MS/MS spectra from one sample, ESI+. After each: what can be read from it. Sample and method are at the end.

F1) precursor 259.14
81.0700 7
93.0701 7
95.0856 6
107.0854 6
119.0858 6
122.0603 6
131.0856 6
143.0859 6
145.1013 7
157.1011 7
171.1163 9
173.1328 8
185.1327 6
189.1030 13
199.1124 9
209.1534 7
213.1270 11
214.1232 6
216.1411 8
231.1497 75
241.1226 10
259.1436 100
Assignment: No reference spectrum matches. No formula scored well. By mass alone: 145.1013 C11H13+, 131.0856 C10H11+, 122.0603 C7H8NO+, 119.0858 C9H11+, 107.0854 C8H11+, 95.0856 C7H11+, 93.0701 C7H9+, 81.0700 C6H9+. It comes off at 7.4 min.

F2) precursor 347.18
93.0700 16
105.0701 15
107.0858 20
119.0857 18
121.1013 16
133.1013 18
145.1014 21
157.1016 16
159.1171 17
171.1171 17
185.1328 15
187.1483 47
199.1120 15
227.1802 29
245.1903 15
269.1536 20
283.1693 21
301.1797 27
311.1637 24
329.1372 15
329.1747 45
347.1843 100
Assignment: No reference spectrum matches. No formula scored well. By mass alone: 171.1171 C13H15+, 159.1171 C12H15+, 157.1016 C12H13+, 145.1014 C11H13+, 133.1013 C10H13+, 121.1013 C9H13+, 119.0857 C9H11+, 107.0858 C8H11+, 105.0701 C8H9+, 93.0700 C7H9+. It comes off at 7.8 min.

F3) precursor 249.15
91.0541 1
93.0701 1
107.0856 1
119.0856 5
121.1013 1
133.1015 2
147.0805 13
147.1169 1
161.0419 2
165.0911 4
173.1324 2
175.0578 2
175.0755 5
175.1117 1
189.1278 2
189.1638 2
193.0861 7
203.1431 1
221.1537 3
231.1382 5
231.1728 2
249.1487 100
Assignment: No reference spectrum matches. No formula scored well. By mass alone: 173.1324 C13H17+, 147.1169 C11H15+, 133.1015 C10H13+, 121.1013 C9H13+, 119.0856 C9H11+, 107.0856 C8H11+, 93.0701 C7H9+, 91.0541 C7H7+. It comes off at 9.5 min.

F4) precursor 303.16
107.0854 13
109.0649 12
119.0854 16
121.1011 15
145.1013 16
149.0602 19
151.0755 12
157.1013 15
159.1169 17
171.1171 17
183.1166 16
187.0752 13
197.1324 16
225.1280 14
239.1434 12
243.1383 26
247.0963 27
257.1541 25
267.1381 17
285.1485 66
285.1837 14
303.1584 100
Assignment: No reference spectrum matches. No formula scored well. By mass alone: 171.1171 C13H15+, 159.1169 C12H15+, 157.1013 C12H13+, 151.0755 C9H11O2+, 145.1013 C11H13+, 121.1011 C9H13+, 119.0854 C9H11+, 109.0649 C7H9O+, 107.0854 C8H11+. It comes off at 7.6 min.

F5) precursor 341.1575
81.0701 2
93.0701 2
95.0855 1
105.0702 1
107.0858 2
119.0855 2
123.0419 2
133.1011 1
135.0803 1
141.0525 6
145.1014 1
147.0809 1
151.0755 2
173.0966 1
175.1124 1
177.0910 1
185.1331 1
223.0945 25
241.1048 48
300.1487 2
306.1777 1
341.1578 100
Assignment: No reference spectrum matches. No formula scored well. It comes off at 7.3 min.

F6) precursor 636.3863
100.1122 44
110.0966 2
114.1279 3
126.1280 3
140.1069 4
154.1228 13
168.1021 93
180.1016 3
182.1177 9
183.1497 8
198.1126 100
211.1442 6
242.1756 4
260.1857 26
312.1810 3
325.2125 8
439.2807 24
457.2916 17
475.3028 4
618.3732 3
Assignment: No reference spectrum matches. No formula scored well. By mass alone: 168.1021 C9H14NO2+, 154.1228 C9H16NO+, 100.1122 C6H14N+. It comes off at 8.6 min.

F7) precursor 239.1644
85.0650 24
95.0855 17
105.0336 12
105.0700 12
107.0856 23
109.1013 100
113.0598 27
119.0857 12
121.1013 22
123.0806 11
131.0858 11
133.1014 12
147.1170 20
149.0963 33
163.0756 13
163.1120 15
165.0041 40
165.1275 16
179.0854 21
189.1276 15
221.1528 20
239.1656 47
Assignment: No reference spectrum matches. No formula scored well. By mass alone: 165.1275 C11H17O+, 163.1120 C11H15O+, 149.0963 C10H13O+, 147.1170 C11H15+, 133.1014 C10H13+, 123.0806 C8H11O+, 121.1013 C9H13+, 119.0857 C9H11+, 113.0598 C6H9O2+, 109.1013 C8H13+, 107.0856 C8H11+, 105.0700 C8H9+, 95.0855 C7H11+, 85.0650 C5H9O+. It comes off at 8.5 min.

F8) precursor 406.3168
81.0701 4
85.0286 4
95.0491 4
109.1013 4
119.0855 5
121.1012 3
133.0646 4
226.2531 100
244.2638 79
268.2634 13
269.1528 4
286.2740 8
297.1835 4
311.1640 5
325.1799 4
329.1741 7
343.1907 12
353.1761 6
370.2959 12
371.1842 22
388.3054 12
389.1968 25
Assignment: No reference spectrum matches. No formula scored well. It comes off at 8.4 min.

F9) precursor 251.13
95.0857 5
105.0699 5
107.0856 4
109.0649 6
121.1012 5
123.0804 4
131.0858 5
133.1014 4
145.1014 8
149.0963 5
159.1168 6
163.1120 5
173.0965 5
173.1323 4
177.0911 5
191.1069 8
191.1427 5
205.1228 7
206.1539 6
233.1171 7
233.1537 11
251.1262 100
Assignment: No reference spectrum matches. No formula scored well. By mass alone: 173.1323 C13H17+, 163.1120 C11H15O+, 159.1168 C12H15+, 145.1014 C11H13+, 133.1014 C10H13+, 131.0858 C10H11+, 121.1012 C9H13+, 107.0856 C8H11+, 105.0699 C8H9+, 95.0857 C7H11+. It comes off at 7.5 min.

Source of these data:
Source given for the study: environmental samples
Mass spectrometer: Q Exactive
Run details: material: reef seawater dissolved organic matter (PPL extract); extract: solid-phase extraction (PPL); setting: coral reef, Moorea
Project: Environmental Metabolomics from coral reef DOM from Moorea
